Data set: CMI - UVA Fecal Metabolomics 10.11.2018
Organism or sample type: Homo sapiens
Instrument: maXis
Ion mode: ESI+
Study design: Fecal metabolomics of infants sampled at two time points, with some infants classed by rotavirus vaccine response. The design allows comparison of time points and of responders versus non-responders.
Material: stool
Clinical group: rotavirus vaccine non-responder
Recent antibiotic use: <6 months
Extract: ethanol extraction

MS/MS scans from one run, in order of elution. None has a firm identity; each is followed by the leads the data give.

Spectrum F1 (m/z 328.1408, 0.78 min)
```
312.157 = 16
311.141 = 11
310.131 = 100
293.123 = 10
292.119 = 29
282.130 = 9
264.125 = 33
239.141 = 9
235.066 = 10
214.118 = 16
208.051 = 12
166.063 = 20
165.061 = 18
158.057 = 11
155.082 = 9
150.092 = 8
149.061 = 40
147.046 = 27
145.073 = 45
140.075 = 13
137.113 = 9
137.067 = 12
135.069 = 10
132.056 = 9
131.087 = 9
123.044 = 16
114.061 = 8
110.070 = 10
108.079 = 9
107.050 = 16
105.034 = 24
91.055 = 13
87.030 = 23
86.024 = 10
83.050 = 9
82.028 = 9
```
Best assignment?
Neutral losses: H2O to 310.131, 2 H2O to 292.119, CH2O2 + H2O to 264.125. Fragment formulas: 310.131 C15H20NO6+, 149.061 C9H9O2+. Best ion formula, uncertain: C15H22NO7+. Confidence 0.59.

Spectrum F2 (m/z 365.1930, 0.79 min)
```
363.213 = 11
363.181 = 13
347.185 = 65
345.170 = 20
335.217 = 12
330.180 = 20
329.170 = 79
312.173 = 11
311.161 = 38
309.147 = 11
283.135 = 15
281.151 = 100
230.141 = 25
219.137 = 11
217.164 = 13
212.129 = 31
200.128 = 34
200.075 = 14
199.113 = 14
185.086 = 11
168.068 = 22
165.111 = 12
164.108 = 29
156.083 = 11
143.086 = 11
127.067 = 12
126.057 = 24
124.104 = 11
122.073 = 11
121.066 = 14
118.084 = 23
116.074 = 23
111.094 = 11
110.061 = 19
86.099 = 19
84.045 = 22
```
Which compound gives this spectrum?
Neutral losses: 3 H2O to 311.161. C15H29N2O8+; most likely C15H28N2O8 as [M+H]+. No structure assigned. Confidence 0.70.

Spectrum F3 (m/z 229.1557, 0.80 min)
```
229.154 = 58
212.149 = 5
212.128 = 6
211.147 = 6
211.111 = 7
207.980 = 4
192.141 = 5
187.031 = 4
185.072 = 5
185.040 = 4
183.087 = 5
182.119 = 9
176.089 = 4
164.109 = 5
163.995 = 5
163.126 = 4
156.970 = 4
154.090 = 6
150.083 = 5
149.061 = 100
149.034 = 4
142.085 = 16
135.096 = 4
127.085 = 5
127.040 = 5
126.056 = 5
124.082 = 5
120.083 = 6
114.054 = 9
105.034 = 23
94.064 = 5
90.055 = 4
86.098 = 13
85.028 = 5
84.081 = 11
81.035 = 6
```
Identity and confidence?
Best ion formula, uncertain: C11H21N2O3+.

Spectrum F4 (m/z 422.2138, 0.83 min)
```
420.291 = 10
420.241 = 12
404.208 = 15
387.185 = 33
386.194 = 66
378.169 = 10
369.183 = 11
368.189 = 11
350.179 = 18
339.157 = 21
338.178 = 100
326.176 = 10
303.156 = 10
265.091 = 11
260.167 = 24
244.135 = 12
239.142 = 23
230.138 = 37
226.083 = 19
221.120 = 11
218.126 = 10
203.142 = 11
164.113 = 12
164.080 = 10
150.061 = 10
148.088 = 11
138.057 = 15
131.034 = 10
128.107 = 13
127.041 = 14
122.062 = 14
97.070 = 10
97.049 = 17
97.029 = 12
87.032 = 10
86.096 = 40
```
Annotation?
Neutral losses: 2 H2O to 386.194. Small ions: 138.057 C7H8NO2+, 127.041 C6H7O3+, 86.096 C5H12N+. Often a marker: 86.096 (leucine or isoleucine immonium); isomers are possible. No confident formula. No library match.

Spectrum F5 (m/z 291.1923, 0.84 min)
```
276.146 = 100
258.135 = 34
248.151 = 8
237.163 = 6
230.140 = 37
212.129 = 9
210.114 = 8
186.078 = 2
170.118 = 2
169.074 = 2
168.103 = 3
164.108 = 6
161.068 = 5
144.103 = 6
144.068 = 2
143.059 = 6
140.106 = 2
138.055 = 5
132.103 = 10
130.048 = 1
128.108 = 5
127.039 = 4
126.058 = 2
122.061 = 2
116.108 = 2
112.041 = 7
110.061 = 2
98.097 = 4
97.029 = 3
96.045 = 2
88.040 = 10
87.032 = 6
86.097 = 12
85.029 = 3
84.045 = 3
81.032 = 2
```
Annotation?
Best ion formula, uncertain: C13H27N2O5+. This scan alone may not settle the call. Some main peaks are unassigned, so the spectrum may be mixed.

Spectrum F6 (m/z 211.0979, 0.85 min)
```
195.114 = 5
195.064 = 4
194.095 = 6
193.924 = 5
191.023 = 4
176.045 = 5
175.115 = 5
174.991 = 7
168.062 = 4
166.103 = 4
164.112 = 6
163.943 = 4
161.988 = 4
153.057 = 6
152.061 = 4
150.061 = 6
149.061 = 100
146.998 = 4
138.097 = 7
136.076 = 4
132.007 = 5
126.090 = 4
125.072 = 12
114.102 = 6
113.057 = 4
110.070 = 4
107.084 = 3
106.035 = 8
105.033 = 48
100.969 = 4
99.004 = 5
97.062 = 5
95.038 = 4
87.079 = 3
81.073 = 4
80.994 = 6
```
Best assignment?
Assigned ions: 149.061 C9H9O2+, 105.033 C7H5O+. C11H15O4+; most likely C11H14O4 as [M+H]+. No structure assigned. Likely class: Benzene and substituted derivatives. Confidence 0.90.
Candidates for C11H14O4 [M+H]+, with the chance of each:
  2-(2-Hydroxyethoxy)ethyl benzoate, O=C(OCCOCCO)c1ccccc1 38%
  2-(methoxymethoxy)ethyl benzoate, COCOCCOC(=O)c1ccccc1 20%
  not listed 42%

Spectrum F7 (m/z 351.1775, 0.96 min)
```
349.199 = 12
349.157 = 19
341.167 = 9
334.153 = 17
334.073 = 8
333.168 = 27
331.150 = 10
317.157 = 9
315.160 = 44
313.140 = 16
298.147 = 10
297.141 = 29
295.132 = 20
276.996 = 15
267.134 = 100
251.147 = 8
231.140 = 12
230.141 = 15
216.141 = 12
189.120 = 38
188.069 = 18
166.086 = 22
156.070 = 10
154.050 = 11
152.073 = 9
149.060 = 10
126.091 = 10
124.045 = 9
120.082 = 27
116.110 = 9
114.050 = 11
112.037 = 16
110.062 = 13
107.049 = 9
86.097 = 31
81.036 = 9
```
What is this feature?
Neutral losses: NH3 to 334.153, H2O to 333.168. Best ion formula, uncertain: C14H27N2O8+. This scan alone may not settle the call. Confidence 0.78.

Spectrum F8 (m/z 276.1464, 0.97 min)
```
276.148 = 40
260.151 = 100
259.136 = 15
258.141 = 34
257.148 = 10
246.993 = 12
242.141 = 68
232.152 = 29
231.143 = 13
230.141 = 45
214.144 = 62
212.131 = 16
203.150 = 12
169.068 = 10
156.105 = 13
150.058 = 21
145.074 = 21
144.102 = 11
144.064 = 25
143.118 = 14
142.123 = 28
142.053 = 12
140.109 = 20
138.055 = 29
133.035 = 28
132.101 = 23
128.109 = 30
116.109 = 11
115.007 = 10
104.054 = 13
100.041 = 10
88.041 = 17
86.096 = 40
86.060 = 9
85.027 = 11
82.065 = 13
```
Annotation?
Neutral losses: CH2O2 to 230.141, CH2O2 + H2O to 212.131. Best ion formula, uncertain: C12H22NO6+. This scan alone may not settle the call.

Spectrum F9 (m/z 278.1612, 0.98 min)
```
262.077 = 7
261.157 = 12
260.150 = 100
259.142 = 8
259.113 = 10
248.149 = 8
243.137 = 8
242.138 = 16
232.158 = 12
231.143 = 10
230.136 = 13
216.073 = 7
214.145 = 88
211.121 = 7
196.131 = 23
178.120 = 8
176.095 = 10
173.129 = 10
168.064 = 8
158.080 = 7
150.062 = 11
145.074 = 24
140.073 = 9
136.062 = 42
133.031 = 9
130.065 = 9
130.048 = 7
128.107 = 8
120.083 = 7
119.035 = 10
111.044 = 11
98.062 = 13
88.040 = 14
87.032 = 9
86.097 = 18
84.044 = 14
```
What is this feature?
Neutral losses: H2O to 260.150, CH2O2 + H2O to 214.145. C12H24NO6+; most likely C12H23NO6 as [M+H]+. No structure assigned. Likely class: Carboxylic acids and derivatives. Confidence 0.76.

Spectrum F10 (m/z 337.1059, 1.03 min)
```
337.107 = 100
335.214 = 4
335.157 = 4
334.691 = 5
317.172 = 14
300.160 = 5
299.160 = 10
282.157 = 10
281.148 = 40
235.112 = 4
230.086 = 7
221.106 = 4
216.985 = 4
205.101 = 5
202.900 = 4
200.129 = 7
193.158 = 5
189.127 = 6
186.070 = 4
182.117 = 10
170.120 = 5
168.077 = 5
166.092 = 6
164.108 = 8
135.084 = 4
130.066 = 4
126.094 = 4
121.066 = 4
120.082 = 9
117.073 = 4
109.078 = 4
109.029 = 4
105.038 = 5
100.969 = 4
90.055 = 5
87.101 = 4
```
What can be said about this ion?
Small ions: 130.066 C9H8N+, 120.082 C8H10N+, 90.055 C3H8NO2+. Often a marker: 120.082 (phenylalanine immonium); isomers are possible. No confident formula. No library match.

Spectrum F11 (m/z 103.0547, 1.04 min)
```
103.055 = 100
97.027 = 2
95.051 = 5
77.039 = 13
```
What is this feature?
Best ion formula, uncertain: C8H7+. Possibly formed in the source. Confidence 0.89.

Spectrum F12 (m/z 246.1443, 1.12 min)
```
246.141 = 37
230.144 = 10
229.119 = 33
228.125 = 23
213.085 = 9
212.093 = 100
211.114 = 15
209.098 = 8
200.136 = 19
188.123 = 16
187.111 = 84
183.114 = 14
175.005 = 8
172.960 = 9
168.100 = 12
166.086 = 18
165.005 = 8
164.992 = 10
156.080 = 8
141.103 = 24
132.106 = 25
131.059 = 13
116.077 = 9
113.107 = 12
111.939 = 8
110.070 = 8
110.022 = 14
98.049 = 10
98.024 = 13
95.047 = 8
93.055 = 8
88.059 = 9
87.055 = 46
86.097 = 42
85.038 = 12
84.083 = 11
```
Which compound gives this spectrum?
Neutral losses: NH3 to 229.119. The ion is C10H20N3O4+. This scan alone may not settle the call.

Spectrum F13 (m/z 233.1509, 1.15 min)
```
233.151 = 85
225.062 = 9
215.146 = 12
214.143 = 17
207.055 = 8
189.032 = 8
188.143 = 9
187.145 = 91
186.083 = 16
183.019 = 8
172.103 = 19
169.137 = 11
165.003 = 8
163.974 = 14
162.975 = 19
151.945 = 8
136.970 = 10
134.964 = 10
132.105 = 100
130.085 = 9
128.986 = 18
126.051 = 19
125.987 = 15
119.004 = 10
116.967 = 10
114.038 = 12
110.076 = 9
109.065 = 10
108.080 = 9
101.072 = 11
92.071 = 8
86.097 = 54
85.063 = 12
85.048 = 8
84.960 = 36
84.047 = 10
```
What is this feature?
Neutral losses: CH2O2 to 187.145. Fragment formulas: 187.145 C9H19N2O2+, 86.097 C5H12N+. The ion is C10H21N2O4+. Some main peaks are unassigned, so the spectrum may be mixed.

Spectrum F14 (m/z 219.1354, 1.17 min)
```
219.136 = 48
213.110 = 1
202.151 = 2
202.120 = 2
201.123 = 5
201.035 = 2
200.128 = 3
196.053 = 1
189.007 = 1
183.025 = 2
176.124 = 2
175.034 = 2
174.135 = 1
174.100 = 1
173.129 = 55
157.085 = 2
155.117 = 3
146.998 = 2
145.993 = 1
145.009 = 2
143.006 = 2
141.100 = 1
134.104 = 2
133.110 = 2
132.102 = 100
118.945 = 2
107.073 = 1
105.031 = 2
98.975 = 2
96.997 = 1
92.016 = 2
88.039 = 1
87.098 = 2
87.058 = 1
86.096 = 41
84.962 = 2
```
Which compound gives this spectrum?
Fragments: 173.129 C8H17N2O2+, 132.102 C6H14NO2+, 86.096 C5H12N+. Tentatively Serylleucine, CC(C)CC(NC(=O)C(N)CO)C(=O)O or a related isomer (C9H18N2O4, [M+H]+). Likely class: Carboxylic acids and derivatives. Confidence 0.69.
Candidates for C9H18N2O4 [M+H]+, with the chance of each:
  Serylleucine, CC(C)CC(NC(=O)C(N)CO)C(=O)O 69%
  Ser-Ile, CCC(C)C(NC(=O)C(N)CO)C(=O)O 5%
  not listed 26%

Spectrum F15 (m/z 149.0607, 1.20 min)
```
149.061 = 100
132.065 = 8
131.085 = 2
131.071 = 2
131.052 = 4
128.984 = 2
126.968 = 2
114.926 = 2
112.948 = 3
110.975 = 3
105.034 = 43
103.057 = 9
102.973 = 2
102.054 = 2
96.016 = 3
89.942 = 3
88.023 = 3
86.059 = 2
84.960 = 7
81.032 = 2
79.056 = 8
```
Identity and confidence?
C9H9O2+; most likely C9H8O2 as [M+H]+. No structure assigned. Confidence 0.89.
Candidates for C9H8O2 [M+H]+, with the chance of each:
  Vinyl benzoate, C=COC(=O)c1ccccc1 6%
  6,8a-dihydrochromen-4-one, O=C1C=COC2C=CCC=C12 5%
  not listed 89%
